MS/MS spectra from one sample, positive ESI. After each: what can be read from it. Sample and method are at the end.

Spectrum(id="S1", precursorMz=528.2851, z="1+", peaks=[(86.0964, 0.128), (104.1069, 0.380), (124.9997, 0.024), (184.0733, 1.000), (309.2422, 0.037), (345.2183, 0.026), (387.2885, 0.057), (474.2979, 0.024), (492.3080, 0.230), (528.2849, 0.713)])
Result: Mass differences fit HCl to 492.3080. By mass alone: 104.1069 C5H14NO+, 86.0964 C5H12N+. It comes off at 807 s.

Spectrum(id="S2", precursorMz=207.1741, z="1+", peaks=[(57.0701, 0.037, "C4H9+"), (67.0545, 0.050, "C5H7+"), (71.0855, 0.031, "C5H11+"), (79.0542, 0.052, "C6H7+"), (81.0699, 0.072, "C6H9+"), (83.0856, 0.045, "C6H11+"), (85.0648, 0.090, "C5H9O+"), (91.0545, 0.053, "C7H7+"), (93.0698, 0.080, "C7H9+"), (95.0855, 0.135, "C7H11+"), (97.0649, 0.039, "C6H9O+"), (99.0803, 0.040, "C6H11O+"), (105.0699, 0.049, "C8H9+"), (107.0856, 0.085, "C8H11+"), (109.0649, 0.033, "C7H9O+"), (109.1013, 0.096, "C8H13+"), (111.0801, 0.031, "C7H11O+"), (115.9641, 0.588), (119.0853, 0.103, "C9H11+"), (121.1009, 0.062, "C9H13+"), (123.0802, 0.062, "C8H11O+"), (123.1167, 0.082, "C9H15+"), (133.1014, 0.123, "C10H13+"), (133.9745, 0.260), (135.1169, 0.067, "C10H15+"), (137.0956, 0.032, "C9H13O+"), (147.1169, 0.158, "C11H15+"), (149.1324, 0.047, "C11H17+"), (161.1322, 0.102, "C12H17+"), (163.1481, 0.082, "C12H19+"), (165.9907, 0.060), (171.1165, 0.052), (184.0011, 0.195), (189.1271, 0.144), (189.1639, 0.523, "C14H21+"), (207.1742, 1.000, "precursor")])
Result: C14H23O+; most likely C14H22O as [M+H]+. No structure assigned. Estimated probability 0.86. It comes off at 803 s.

Spectrum(id="S3", precursorMz=598.2904, z="1+", peaks=[(73.0284, 0.016), (86.0964, 0.266, "C5H12N+"), (93.0702, 0.011), (104.1070, 0.150, "C5H14NO+"), (109.1014, 0.010), (124.9996, 0.026), (135.1152, 0.012), (158.8563, 0.011), (161.0793, 0.014), (163.0153, 0.038), (184.0734, 0.443), (185.0759, 0.012), (250.2522, 0.022, "C17H32N+"), (262.2531, 0.132, "C18H32N+"), (277.2157, 0.014), (346.8465, 0.011), (518.3239, 0.126), (527.2033, 0.018), (562.3109, 0.037), (598.2897, 1.000, "precursor")])
Result: A weak lead: PC 20:3, C28H50NO8P, [M+K]+. Estimated probability 0.56. It comes off at 809 s.

Spectrum(id="S4", precursorMz=448.3053, z="1+", peaks=[(76.0393, 0.633, "C2H6NO2+"), (95.0855, 0.023), (145.1013, 0.022), (158.0810, 0.036), (159.1169, 0.067, "C12H15+"), (161.1328, 0.046, "C12H17+"), (173.1327, 0.020), (175.1484, 0.021), (184.0735, 0.115, "C9H12O4+•"), (199.1486, 0.046, "C15H19+"), (211.1477, 0.040, "C16H19+"), (213.1641, 0.034), (223.1486, 0.026), (225.1638, 0.021), (229.1581, 0.038), (237.1635, 0.044, "C18H21+"), (241.1583, 0.022), (255.1751, 0.048, "C18H23O+"), (281.1902, 0.020), (309.2577, 0.036), (319.2419, 0.245, "C24H31+"), (337.2523, 0.747, "C24H33O+"), (355.2629, 0.567, "C24H35O2+"), (373.2731, 0.023), (412.2843, 0.309, "C26H38NO3+"), (430.2950, 1.000, "C26H40NO4+"), (448.3042, 0.080, "precursor")])
Result: [M+H]+ of C26H41NO5; a weak lead is 7-oxo-glycolithocholate, CC(CCC(=O)NCC(=O)O)C1CCC2C3C(=O)CC4CC(O)CCC4(C)C3CCC12C or something close to it. Class: Steroids and steroid derivatives. Estimated probability 0.51. It comes off at 811 s.
Structure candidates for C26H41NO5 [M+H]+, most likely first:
7-oxo-glycolithocholate, CC(CCC(=O)NCC(=O)O)C1CCC2C3C(=O)CC4CC(O)CCC4(C)C3CCC12C 0.38
not listed 0.62

Spectrum(id="S5", precursorMz=578.3440, z="1+", peaks=[(86.0964, 0.138, "C5H12N+"), (92.0793, 0.047), (104.1069, 1.000, "C5H14NO+"), (146.9815, 0.029), (184.0736, 0.135), (395.2763, 0.414, "C21H40NaO5+"), (519.2692, 0.938, "C23H45NaO9P+"), (578.3394, 0.259, "precursor")])
Result: A weak lead: LPC 18:0;O2, C26H54NO9P, [M+Na]+. Estimated probability 0.62. It comes off at 797 s.

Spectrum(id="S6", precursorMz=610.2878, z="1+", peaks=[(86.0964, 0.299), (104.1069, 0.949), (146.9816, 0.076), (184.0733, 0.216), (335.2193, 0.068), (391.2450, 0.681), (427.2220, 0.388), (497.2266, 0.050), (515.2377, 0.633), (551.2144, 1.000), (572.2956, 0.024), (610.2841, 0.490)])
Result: Mass differences fit C3H9N to 551.2144. By mass alone: 104.1069 C5H14NO+, 86.0964 C5H12N+. It comes off at 803 s.

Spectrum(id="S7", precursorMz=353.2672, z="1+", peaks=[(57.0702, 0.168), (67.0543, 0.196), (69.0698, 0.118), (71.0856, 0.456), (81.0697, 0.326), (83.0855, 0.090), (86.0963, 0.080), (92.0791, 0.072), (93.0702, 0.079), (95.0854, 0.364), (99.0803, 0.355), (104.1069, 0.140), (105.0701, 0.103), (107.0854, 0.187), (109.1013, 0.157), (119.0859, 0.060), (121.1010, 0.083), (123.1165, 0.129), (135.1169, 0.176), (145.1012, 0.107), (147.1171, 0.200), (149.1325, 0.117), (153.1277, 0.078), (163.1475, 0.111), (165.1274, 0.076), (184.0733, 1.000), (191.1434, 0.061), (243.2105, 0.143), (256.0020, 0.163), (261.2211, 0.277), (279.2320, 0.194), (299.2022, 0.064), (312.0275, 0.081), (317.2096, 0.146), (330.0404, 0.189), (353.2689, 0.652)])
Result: By mass alone: 165.1274 C11H17O+, 163.1475 C12H19+, 153.1277 C10H17O+, 149.1325 C11H17+, 147.1171 C11H15+, 145.1012 C11H13+, 135.1169 C10H15+, 123.1165 C9H15+, 121.1010 C9H13+, 119.0859 C9H11+, 109.1013 C8H13+, 107.0854 C8H11+, 105.0701 C8H9+, 104.1069 C5H14NO+, 99.0803 C6H11O+, 95.0854 C7H11+, 93.0702 C7H9+, 86.0963 C5H12N+, 83.0855 C6H11+, 81.0697 C6H9+, 71.0856 C5H11+, 69.0698 C5H9+, 67.0543 C5H7+, 57.0702 C4H9+. It comes off at 797 s.

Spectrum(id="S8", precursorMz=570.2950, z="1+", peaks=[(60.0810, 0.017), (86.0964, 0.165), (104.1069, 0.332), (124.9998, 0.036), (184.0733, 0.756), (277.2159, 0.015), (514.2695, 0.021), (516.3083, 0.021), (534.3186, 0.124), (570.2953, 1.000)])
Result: Mass differences fit HCl to 534.3186. By mass alone: 104.1069 C5H14NO+, 86.0964 C5H12N+. It comes off at 803 s.

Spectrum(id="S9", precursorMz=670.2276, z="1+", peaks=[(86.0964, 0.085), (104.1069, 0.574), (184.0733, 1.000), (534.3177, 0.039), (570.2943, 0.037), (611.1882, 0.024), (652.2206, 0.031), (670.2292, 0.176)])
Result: By mass alone: 104.1069 C5H14NO+, 86.0964 C5H12N+. It comes off at 807 s.

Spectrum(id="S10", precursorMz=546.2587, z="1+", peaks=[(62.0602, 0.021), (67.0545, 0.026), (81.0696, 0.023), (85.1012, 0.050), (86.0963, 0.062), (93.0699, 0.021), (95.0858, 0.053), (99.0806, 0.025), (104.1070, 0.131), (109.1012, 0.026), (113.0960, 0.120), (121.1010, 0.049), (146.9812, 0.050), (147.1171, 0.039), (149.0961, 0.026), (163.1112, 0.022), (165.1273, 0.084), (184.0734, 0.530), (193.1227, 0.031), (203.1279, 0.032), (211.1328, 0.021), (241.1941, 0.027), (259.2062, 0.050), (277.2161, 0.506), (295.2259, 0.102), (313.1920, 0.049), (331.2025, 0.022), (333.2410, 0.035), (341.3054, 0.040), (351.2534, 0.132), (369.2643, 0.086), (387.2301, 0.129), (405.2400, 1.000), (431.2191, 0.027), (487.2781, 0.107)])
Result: Mass differences fit C2H8NO4P to 405.2400. By mass alone: 165.1273 C11H17O+, 113.0960 C7H13O+, 104.1070 C5H14NO+, 95.0858 C7H11+, 86.0963 C5H12N+, 85.1012 C6H13+. Tentative formulas, best first: C27H42NNaO7P+ 0.09. It comes off at 803 s.

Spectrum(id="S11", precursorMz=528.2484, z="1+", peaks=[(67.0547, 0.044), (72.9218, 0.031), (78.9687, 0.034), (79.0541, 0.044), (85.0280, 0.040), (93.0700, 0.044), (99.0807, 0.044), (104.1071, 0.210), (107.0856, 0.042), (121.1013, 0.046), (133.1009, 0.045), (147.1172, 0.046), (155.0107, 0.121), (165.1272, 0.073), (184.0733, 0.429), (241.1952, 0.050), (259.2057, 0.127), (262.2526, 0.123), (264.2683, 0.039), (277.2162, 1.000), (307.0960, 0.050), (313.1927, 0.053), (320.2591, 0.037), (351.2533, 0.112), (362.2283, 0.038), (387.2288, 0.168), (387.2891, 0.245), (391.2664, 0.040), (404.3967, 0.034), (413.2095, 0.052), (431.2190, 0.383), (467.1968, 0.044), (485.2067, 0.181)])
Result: Mass differences fit C2H8NO4P to 387.2288. By mass alone: 165.1272 C11H17O+, 104.1071 C5H14NO+. It comes off at 799 s.

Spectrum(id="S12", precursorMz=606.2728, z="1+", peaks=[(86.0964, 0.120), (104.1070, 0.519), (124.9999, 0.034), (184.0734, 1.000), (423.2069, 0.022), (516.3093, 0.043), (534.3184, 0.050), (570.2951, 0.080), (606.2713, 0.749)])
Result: By mass alone: 104.1070 C5H14NO+, 86.0964 C5H12N+. It comes off at 806 s.

Spectrum(id="S13", precursorMz=317.1356, z="1+", peaks=[(155.0704, 0.012), (169.1199, 0.463, "C8H18NaO2+"), (171.0052, 0.066), (189.0159, 0.161, "C8H6NaO4+"), (317.1359, 1.000, "precursor")])
Result: [M+Na]+ of C16H22O5; a weak lead is Mono(2-ethyl-5-hydroxyhexyl)phthalate, CCC(CCC(C)O)COC(=O)c1ccccc1C(=O)O or something close to it. Class: Benzene and substituted derivatives. Estimated probability 0.67. It comes off at 806 s.
Structure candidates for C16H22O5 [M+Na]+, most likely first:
Mono(2-ethyl-5-hydroxyhexyl)phthalate, CCC(CCC(C)O)COC(=O)c1ccccc1C(=O)O 0.40
2-[2-(2-hydroxyethyl)hexoxycarbonyl]benzoic acid, CCCCC(CCO)COC(=O)c1ccccc1C(=O)O 0.04
not listed 0.56

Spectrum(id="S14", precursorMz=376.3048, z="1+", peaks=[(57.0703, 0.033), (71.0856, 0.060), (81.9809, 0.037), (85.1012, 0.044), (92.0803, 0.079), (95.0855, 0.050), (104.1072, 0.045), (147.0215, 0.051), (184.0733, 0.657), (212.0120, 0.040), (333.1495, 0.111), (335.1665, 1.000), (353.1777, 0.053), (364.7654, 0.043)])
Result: By mass alone: 95.0855 C7H11+, 71.0856 C5H11+. It comes off at 812 s.

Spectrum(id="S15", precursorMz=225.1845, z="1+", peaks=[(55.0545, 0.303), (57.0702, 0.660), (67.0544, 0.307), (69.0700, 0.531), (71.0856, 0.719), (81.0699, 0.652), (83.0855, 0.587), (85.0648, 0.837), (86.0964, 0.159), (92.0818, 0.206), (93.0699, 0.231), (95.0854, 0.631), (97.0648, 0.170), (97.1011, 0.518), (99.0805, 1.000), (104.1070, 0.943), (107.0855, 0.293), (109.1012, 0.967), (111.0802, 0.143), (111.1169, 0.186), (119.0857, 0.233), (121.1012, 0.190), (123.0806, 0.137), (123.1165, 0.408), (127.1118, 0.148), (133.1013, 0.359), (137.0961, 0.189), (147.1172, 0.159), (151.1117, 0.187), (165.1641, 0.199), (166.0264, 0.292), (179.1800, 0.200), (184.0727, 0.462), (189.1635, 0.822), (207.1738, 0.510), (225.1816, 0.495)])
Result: Mass differences fit H2O to 207.1738, 2 H2O to 189.1635, CH2O2 to 179.1800, C2H4O2 to 165.1641. By mass alone: 165.1641 C12H21+, 151.1117 C10H15O+, 137.0961 C9H13O+, 127.1118 C8H15O+, 123.1165 C9H15+, 123.0806 C8H11O+, 121.1012 C9H13+, 111.1169 C8H15+, 111.0802 C7H11O+, 109.1012 C8H13+, 107.0855 C8H11+, 99.0805 C6H11O+, 97.1011 C7H13+, 97.0648 C6H9O+, 95.0854 C7H11+, 93.0699 C7H9+, 85.0648 C5H9O+, 83.0855 C6H11+, 81.0699 C6H9+, 71.0856 C5H11+, 69.0700 C5H9+, 67.0544 C5H7+, 57.0702 C4H9+, 55.0545 C4H7+. It comes off at 801 s.

Spectrum(id="S16", precursorMz=556.3604, z="1+", peaks=[(86.0963, 0.068, "C5H12N+"), (104.1069, 0.887, "C5H14NO+"), (184.0733, 1.000, "C5H15NO4P+"), (258.1103, 0.023), (538.3500, 0.118, "C26H53NO8P+"), (556.3605, 0.585, "precursor")])
Result: A weak lead: LPC 18:0;O2, C26H54NO9P, [M+H]+. Estimated probability 0.79. It comes off at 808 s.

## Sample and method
Sample origin: Homo sapiens
Preparation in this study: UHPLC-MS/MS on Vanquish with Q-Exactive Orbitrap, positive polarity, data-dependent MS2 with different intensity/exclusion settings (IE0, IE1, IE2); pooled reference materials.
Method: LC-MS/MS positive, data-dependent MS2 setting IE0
Material: serum (reference material SRM 971)
Study: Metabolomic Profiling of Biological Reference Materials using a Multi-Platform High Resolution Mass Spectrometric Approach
Keywords: Metabolomics, Biofluid
MassIVE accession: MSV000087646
